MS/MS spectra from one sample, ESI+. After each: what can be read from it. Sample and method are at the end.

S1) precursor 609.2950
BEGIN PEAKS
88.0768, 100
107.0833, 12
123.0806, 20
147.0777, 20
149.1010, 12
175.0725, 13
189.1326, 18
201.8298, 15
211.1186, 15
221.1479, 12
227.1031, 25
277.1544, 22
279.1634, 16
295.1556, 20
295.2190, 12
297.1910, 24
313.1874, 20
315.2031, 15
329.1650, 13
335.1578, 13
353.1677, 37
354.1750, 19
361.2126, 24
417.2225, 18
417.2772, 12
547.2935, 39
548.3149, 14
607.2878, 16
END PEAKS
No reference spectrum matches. No formula scored well. By mass alone: 88.0768 C4H10NO+. tR 7.0 min.

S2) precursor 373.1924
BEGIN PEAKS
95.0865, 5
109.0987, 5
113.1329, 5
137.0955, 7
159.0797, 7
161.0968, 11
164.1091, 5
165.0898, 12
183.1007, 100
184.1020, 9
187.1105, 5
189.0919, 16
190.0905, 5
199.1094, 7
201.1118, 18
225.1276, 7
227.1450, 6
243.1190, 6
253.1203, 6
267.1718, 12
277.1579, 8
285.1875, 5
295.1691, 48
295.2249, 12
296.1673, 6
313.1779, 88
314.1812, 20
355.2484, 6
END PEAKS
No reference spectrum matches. No formula scored well. By mass alone: 113.1329 C8H17+, 95.0865 C7H11+. tR 7.1 min.

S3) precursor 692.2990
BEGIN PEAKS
105.0334, 100 [C7H5O+]
106.0381, 15
109.1032, 9
173.0952, 8 [C12H13O+]
173.1311, 7 [C13H17+]
251.1814, 12 [C19H23+]
269.1900, 12 [C19H25O+]
270.1862, 6 [C18H24NO+]
279.1740, 24 [C20H23O+]
280.1802, 14
297.1846, 19 [C20H25O2+]
298.1860, 20 [C12H28NO7+]
299.1894, 12
547.2968, 7
611.3248, 7
612.3153, 22
613.3260, 19
END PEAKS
Tentative composition C38H46NO11+. A better scan would help confirm this. tR 7.1 min.

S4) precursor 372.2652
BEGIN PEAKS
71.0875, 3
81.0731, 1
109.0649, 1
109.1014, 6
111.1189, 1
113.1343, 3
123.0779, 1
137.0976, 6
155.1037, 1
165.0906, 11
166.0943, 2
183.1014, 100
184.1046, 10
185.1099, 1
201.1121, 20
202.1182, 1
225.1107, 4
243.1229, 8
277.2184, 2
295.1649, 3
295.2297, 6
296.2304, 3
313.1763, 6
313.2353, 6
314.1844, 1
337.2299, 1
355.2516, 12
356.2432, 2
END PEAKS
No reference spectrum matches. Candidate ion formulas, none certain: C22H34N3O2+ (67% of fragment height). By mass alone: 137.0976 C9H13O+. tR 7.2 min.

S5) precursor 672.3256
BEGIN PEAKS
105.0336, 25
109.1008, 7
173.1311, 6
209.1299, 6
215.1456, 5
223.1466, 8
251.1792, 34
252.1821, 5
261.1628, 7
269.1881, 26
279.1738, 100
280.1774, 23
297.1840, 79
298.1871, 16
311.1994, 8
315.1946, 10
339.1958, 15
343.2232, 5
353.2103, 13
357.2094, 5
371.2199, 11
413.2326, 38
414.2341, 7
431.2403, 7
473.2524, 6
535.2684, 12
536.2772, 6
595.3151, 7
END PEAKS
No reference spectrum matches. Candidate ion formulas, none certain: C32H50NO14+ (100% of fragment height). tR 7.2 min.

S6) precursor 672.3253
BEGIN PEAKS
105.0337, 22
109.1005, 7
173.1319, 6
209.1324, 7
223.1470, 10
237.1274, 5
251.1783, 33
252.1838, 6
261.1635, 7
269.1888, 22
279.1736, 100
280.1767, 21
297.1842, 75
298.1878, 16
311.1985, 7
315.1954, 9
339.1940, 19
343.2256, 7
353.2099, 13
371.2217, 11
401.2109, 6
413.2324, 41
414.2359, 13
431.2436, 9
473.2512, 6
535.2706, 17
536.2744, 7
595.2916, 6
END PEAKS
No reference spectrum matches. Candidate ion formulas, none certain: C32H50NO14+ (100% of fragment height). tR 7.2 min.

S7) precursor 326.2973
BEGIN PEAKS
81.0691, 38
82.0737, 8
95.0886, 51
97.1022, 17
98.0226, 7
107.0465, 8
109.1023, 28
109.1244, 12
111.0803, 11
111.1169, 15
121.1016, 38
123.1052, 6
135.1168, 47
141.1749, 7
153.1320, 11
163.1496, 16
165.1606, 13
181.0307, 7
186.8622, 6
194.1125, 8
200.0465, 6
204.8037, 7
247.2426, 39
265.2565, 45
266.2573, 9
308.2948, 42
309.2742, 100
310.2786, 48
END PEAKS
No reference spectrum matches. No formula scored well. By mass alone: 121.1016 C9H13+, 111.1169 C8H15+, 109.1023 C8H13+, 97.1022 C7H13+. tR 7.3 min.

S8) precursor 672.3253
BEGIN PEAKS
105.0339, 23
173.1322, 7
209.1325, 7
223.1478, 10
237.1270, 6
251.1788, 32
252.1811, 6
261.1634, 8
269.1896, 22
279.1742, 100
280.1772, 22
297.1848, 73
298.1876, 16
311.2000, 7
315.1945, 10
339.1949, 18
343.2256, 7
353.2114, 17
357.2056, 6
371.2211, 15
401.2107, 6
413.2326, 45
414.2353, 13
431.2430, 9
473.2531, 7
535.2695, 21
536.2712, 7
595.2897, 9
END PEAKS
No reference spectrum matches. Candidate ion formulas, none certain: C32H50NO14+ (100% of fragment height). tR 7.3 min.

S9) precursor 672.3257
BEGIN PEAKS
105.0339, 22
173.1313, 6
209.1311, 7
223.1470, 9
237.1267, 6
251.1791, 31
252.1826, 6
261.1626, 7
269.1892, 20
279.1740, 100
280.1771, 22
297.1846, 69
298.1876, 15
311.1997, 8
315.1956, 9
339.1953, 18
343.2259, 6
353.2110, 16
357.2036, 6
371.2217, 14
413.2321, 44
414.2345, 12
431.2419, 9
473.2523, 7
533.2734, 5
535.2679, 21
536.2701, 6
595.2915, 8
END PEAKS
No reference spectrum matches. Candidate ion formulas, none certain: C32H50NO14+ (100% of fragment height). tR 7.3 min.

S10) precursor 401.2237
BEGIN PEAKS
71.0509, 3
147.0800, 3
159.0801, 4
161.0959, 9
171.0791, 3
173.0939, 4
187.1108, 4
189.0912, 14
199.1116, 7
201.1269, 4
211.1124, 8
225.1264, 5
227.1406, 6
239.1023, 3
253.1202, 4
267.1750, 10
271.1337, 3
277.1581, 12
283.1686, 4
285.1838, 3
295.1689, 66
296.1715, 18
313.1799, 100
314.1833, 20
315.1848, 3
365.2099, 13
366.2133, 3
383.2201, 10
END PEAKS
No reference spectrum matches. Candidate ion formulas, none certain: C24H34O3P+ (95% of fragment height); C22H35NaO3P+ (95% of fragment height). tR 7.3 min.

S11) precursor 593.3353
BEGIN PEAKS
97.0641, 7 [C6H9O+]
115.0730, 3
121.1044, 3
147.0779, 3
159.0816, 6 [C11H11O+]
161.0959, 5 [C11H13O+]
183.1182, 3
189.0906, 4
199.1122, 4 [C14H15O+]
207.1175, 3
211.1109, 5 [C15H15O+]
225.1284, 8 [C16H17O+]
227.1438, 3
239.1057, 3
249.1604, 4
253.1217, 5 [C17H17O2+]
267.1736, 11 [C19H23O+]
268.1767, 3
270.3156, 3
277.1582, 15 [C20H21O+]
295.1678, 100 [C20H23O2+]
296.1721, 18
313.1786, 56 [C20H25O3+]
314.1823, 11
365.2141, 9 [C17H33O8+]
383.2191, 9 [C24H31O4+]
401.2303, 28 [C24H33O5+]
402.2328, 6
END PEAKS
Tentative composition C32H49O10+. This ion alone may not settle the call. tR 7.3 min.

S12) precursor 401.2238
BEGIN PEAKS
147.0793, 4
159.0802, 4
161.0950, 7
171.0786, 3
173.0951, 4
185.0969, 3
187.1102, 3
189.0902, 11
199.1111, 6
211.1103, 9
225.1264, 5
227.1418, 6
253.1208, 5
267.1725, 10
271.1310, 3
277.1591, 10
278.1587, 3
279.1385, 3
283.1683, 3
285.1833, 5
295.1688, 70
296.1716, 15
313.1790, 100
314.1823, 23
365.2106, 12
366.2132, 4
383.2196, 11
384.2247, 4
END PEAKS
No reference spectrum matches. Candidate ion formulas, none certain: C24H34O3P+ (95% of fragment height). tR 7.3 min.

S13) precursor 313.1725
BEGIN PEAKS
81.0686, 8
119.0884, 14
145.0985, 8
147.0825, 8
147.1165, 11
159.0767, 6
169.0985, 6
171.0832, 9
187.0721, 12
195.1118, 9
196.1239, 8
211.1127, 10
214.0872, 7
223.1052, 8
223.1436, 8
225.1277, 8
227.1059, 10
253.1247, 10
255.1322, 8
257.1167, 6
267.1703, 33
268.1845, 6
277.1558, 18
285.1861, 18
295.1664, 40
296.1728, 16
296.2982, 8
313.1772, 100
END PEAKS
Tentative composition C20H23O3+. The selected precursor is its M+2 isotope peak. tR 7.3 min.

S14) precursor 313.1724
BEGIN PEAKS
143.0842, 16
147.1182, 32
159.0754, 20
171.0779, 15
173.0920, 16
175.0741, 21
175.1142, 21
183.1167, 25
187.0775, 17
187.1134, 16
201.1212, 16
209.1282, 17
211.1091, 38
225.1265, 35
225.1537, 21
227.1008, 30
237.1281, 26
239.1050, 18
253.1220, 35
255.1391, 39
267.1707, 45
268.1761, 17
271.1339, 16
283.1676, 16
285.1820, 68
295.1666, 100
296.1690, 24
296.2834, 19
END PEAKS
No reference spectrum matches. Candidate ion formulas, none certain: C15H25N2O5+ (63% of fragment height). tR 7.4 min.

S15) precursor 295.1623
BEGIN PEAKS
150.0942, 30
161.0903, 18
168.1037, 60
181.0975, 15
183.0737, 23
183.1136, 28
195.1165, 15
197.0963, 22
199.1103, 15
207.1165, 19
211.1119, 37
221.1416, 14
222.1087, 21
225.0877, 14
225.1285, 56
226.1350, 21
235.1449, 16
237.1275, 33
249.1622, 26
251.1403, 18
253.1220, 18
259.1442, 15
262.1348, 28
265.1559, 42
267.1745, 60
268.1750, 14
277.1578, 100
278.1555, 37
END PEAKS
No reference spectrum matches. No formula scored well. By mass alone: 161.0903 C6H13N2O3+. tR 7.4 min.

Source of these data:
Source given for the study: eudicotyledons
Acquired on: Maxis II q-TOF
Preparation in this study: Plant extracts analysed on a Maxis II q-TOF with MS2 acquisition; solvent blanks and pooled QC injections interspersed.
Material: stem
Study: Various plant parts
